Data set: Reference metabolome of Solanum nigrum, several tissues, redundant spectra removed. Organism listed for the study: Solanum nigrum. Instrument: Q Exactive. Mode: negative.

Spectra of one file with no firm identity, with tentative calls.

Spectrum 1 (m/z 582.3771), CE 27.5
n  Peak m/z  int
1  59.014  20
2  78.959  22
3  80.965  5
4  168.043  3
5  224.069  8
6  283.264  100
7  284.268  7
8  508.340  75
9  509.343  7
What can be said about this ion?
Tentatively the lipid LPC 18:0 (C26H54NO7P, [M+CH3COO]-).

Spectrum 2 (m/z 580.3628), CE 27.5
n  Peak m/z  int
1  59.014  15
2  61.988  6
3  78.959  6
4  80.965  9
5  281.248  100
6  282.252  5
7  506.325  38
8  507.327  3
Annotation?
Assigned ions: 78.959 O3P-, 59.014 C2H3O2-. Ion formula C28H55NO9P-; adduct and structure open.

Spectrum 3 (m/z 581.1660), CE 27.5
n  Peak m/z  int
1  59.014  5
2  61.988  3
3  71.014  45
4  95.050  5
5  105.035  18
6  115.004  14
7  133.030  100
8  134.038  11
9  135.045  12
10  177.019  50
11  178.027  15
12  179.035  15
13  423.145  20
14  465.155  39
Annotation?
Best ion formula, uncertain: C30H29O12-. (p = 0.57)
